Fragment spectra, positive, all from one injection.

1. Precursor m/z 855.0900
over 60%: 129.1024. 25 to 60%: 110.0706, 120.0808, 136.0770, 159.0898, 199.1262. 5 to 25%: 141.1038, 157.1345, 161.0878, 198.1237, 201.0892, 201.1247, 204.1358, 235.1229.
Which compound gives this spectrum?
No formula scored well. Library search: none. Elutes at 8.2 min.

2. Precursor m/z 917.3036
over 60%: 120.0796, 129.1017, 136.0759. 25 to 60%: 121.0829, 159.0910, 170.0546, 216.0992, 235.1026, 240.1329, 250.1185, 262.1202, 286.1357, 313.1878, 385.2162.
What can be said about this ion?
Small ions: 170.0546 C6H8N3O3+. No formula scored well. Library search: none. Elutes at 8.4 min.

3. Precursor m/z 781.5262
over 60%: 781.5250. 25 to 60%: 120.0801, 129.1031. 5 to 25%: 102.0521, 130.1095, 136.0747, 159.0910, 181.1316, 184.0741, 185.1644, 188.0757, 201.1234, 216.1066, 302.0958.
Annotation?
No formula scored well. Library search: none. Elutes at 9.4 min.

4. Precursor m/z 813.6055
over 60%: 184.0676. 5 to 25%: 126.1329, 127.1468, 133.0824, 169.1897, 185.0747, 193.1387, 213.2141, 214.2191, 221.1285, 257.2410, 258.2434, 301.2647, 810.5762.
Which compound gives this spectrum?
Tentative composition C45H86N2O8P+. A better scan would help confirm this. Elutes at 11.9 min.

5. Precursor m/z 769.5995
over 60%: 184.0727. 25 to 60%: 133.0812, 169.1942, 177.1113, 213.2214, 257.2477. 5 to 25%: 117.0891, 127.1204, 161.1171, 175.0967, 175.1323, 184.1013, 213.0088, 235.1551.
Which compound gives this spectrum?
Small ions: 169.1942 C12H25+. No formula scored well. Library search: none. Elutes at 12.0 min.

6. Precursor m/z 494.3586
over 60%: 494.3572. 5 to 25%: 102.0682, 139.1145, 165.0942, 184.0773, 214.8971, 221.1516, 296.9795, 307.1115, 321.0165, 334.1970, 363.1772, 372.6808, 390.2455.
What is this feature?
Tentative composition C25H53NO6P+. The call may need more than this one scan. Elutes at 12.7 min.

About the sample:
Source: Homo sapiens
MS platform: maXis
Study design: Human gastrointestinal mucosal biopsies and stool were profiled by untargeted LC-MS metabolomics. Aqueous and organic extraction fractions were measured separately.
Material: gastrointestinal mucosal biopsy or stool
Method: aqueous extract, maXis
Title: Human dataset
